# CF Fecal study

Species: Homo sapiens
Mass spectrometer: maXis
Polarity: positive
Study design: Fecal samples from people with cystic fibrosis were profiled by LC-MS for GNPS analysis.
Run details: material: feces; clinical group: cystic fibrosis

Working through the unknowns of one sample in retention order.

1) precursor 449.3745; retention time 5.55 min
110.0708; 19
112.0762; 11 <C6H10NO+>
114.0915; 205 <C6H12NO+>
115.0948; 20
131.1170; 12 <C6H15N2O+>
154.1221; 10 <C9H16NO+>
156.1044; 12
173.1280; 83 <C8H17N2O2+>
193.1348; 12
276.2697; 9 <C19H34N+>
278.2448; 21
290.2840; 67 <C20H36N+>
291.2868; 13
349.3209; 33 <C22H41N2O+>
350.3233; 18
355.2602; 10
373.2752; 13
389.3516; 25 <C25H45N2O+ loss of C2H4O2>
391.3327; 45 <C24H43N2O2+ loss of C3H6O>
392.3335; 14
404.3274; 17
449.3743; 999 <C27H49N2O3+ (precursor)>
What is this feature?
Best ion formula, uncertain: C27H49N2O3+.

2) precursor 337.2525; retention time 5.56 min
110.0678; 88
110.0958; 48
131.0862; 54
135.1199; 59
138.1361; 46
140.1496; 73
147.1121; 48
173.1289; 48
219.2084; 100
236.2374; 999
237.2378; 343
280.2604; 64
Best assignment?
Best ion formula, uncertain: C24H33O+. Another ion of the same compound would help confirm this. Some main peaks are unassigned, so the spectrum may be mixed.

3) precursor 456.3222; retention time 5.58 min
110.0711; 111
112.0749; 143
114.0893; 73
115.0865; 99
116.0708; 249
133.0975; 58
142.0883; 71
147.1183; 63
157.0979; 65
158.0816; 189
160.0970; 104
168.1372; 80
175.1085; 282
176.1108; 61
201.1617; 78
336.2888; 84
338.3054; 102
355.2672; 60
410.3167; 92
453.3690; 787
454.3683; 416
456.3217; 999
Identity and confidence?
Neutral losses: CH2O2 to 410.3167. Low-mass fragments fit 160.0970 C7H14NO3+, 158.0816 C7H12NO3+, 116.0708 C5H10NO2+, 115.0865 C5H11N2O+, 110.0711 C5H8N3+. Formula: undetermined. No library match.

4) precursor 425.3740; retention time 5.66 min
112.0761; 26 <C6H10NO+>
114.0910; 170 <C6H12NO+>
115.0969; 18
118.0512; 17
120.0789; 59
131.1164; 16
156.1025; 15 <C8H14NO2+>
173.1283; 130 <C8H17N2O2+>
175.1272; 21
226.2538; 16 <C15H32N+>
254.2469; 58 <C16H32NO+>
266.2831; 56 <C18H36N+>
289.1567; 29
290.1599; 21
308.2980; 23
312.2903; 17 <C19H38NO2+>
325.3242; 35
339.3351; 22 <C21H43N2O+ loss of C4H6O2>
349.3211; 18 <C22H41N2O+ loss of C3H8O2>
367.3301; 62 <C22H43N2O2+ loss of C3H6O>
368.3361; 30
425.3740; 999 <C25H49N2O3+ (precursor)>
Identity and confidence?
Best ion formula, uncertain: C25H49N2O3+.

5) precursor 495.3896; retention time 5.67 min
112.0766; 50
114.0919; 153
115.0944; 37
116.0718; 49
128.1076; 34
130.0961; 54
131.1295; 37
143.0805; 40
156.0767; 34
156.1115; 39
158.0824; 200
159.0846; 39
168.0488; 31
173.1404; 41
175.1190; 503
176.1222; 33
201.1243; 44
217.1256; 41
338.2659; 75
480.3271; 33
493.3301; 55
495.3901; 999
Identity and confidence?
Low-mass fragments fit 156.0767 C6H10N3O2+, 131.1295 C5H15N4+, 128.1076 C7H14NO+, 114.0919 C6H12NO+. Formula: undetermined. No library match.

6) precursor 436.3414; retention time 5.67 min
101.0597; 54 <C5H9O2+>
126.0748; 33
136.0755; 67 <C8H10NO+>
142.0862; 167 <C7H12NO2+>
143.0900; 47
144.0843; 33
158.0808; 39 <C7H12NO3+>
160.0967; 227 <C7H14NO3+>
161.1017; 50
161.1286; 42
184.0985; 54
187.1084; 46
195.1136; 31
213.1591; 52
278.2471; 42 <C18H32NO+>
280.2647; 61 <C18H34NO+>
336.2903; 85 <C21H38NO2+>
398.2092; 37
416.3185; 41
433.2486; 40
434.2576; 48
436.3421; 999 <C26H46NO4+ (precursor)>
What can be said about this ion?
Best ion formula, uncertain: C26H46NO4+.

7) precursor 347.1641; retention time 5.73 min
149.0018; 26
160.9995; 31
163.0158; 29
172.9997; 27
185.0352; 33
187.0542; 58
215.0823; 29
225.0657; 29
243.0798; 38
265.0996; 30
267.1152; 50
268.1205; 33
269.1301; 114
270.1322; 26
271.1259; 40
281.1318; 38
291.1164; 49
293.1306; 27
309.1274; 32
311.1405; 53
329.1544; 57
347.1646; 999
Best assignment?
Neutral losses: H2O to 329.1544. Formula candidates: C15H27N2O5S+, score 0.13. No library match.

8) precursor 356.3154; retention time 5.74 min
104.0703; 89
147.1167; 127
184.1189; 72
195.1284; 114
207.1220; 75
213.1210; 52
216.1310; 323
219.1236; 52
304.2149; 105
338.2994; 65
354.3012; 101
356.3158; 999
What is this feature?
Best ion formula, uncertain: C21H42NO3+. This scan alone may not settle the call.

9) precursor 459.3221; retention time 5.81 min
109.1008; 77 <C8H13+>
123.0554; 436 <C6H7N2O+>
124.0560; 30
128.1069; 33 <C7H14NO+>
136.1205; 33
141.0670; 169
301.2494; 46 <C16H33N2O3+>
322.6822; 56
441.3041; 33
444.3387; 39
459.3235; 999 <C27H43N2O4+ (precursor)>
Best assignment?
Best ion formula, uncertain: C27H43N2O4+.
Chance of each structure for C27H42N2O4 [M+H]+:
CCCCCCCCC=CCCCCCCCC(=O)OCC1=COC(C)(c2cnccn2)O1, p=17%
none of these, p=83%

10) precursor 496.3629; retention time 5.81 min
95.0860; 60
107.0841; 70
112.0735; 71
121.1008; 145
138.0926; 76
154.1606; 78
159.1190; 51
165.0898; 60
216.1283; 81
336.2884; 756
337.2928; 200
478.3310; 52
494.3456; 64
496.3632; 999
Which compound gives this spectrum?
Low-mass fragments fit 121.1008 C9H13+, 95.0860 C7H11+. Formula: undetermined. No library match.

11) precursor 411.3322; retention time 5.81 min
112.0841; 39
114.0922; 104 <C6H12NO+>
115.0879; 23
116.0715; 98 <C5H10NO2+>
142.0873; 75
158.0934; 35
159.0938; 23
160.0949; 38
162.0762; 40
171.0768; 23 <C7H11N2O3+>
175.1201; 53
250.2536; 104 <C17H32N+>
251.2593; 51
272.1781; 38
351.2900; 25
352.2823; 44 <C19H36N4O2+•>
394.2976; 81
395.2965; 29
411.3323; 999 <C22H43N4O3+ (precursor)>
What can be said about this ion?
Likely formula C22H42N4O3 ([M+H]+, ion C22H43N4O3+). Class: Carboxylic acids and derivatives. This scan alone may not settle the call.

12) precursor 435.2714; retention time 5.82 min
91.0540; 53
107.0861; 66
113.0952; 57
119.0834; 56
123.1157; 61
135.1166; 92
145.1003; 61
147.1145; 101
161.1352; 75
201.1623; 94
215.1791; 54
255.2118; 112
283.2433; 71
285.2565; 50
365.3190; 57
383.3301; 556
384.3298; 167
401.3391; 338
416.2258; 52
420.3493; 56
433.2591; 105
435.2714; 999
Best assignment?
Best ion formula, uncertain: C23H40NaO6+. This spectrum alone may not be enough to confirm it.

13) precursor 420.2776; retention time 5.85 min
126.0245; 45
129.1002; 62
145.1001; 62
150.0228; 56 <C4H8NO3S+>
152.0385; 80 <C4H10NO3S+>
168.0327; 766 <C4H10NO4S+>
170.0303; 72
185.1004; 65
239.1774; 56
278.1756; 45
279.1880; 42
280.1628; 63
320.2225; 97 <C19H30NO3+>
355.2615; 53
365.1867; 52
365.3174; 46
383.3279; 80
384.3271; 51
399.3164; 49
401.2130; 44
401.3421; 68
420.2770; 999 <C21H42NO5S+ (precursor)>
Identity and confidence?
Best ion formula, uncertain: C21H42NO5S+.

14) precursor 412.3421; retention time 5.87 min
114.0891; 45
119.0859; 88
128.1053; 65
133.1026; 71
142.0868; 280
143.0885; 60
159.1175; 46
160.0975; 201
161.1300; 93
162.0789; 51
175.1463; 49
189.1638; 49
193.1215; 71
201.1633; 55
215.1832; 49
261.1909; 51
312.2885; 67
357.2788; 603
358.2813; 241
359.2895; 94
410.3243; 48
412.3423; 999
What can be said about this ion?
Best ion formula, uncertain: C24H46NO4+.

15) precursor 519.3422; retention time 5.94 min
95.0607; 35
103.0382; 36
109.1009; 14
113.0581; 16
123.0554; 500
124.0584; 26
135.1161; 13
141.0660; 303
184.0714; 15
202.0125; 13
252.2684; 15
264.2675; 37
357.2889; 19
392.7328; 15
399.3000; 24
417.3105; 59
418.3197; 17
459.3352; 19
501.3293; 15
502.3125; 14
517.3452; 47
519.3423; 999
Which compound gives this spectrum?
Low-mass fragments fit 141.0660 C6H9N2O2+, 123.0554 C6H7N2O+, 103.0382 C4H7O3+, 95.0607 C5H7N2+. Formula: undetermined. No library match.

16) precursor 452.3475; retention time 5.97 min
95.0603; 45 <C5H7N2+>
110.0716; 265 <C5H8N3+>
114.0904; 162 <C6H12NO+>
139.0508; 43 <C6H7N2O2+>
139.0874; 51 <C7H11N2O+>
156.0793; 69
157.0987; 38
173.1287; 83 <C8H17N2O2+>
175.1431; 40 <C8H19N2O2+>
215.1843; 38
292.2939; 52
311.2546; 40
320.3012; 44
351.3446; 42
383.3314; 111
393.3451; 94
401.3417; 57
406.3409; 344 <C24H44N3O2+ loss of CH2O2>
407.3405; 99
430.3370; 33
436.3441; 47
452.3467; 999 <C25H46N3O4+ (precursor)>
Best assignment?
Best ion formula, uncertain: C25H46N3O4+.
Chance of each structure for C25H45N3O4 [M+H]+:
CCCCCCCCCCCCCCCCC(O)CC(=O)NC(Cc1cnc[nH]1)C(=O)O (in silico), p=11%
none of these, p=89%

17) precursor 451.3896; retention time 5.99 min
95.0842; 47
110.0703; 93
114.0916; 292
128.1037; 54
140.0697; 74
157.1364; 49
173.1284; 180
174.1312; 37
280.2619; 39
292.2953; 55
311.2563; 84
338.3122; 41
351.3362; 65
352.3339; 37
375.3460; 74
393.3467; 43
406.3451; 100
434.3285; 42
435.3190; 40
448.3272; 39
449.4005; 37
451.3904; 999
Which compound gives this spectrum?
Best ion formula, uncertain: C27H51N2O3+.

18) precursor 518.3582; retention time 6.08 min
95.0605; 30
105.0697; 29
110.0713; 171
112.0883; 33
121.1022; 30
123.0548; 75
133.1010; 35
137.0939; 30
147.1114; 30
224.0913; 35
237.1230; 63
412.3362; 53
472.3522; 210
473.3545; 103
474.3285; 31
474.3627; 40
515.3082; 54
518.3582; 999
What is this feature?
Neutral losses: CH2O2 to 472.3522. Low-mass fragments fit 133.1010 C10H13+, 110.0713 C5H8N3+, 105.0697 C8H9+, 95.0605 C5H7N2+. Formula: undetermined. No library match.

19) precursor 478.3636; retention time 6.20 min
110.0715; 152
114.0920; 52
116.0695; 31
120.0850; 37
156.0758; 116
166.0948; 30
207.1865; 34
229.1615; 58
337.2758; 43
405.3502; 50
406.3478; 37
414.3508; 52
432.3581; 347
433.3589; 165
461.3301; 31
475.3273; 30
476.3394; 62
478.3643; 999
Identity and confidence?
Neutral losses: CH2O2 to 432.3581. Low-mass fragments fit 114.0920 C6H12NO+. Formula: undetermined. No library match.

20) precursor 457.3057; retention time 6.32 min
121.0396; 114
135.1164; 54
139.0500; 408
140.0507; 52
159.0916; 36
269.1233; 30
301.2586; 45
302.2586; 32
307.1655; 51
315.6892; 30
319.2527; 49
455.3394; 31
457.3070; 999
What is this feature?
Low-mass fragments fit 159.0916 C10H11N2+, 139.0500 C6H7N2O2+, 135.1164 C10H15+. Formula: undetermined. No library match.

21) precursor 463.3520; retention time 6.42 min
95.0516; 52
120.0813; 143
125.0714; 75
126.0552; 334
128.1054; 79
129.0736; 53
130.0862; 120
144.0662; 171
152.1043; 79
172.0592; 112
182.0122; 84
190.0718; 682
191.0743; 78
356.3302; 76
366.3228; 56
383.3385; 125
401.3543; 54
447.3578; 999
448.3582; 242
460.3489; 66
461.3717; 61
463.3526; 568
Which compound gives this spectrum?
Low-mass fragments fit 144.0662 C6H10NO3+, 130.0862 C6H12NO2+, 126.0552 C6H8NO2+, 125.0714 C6H9N2O+, 120.0813 C8H10N+. Formula: undetermined. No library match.

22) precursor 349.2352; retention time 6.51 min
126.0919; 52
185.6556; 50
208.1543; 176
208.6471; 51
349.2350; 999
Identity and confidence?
Best ion formula, uncertain: C19H34NaO4+. Another ion of the same compound would help confirm this.
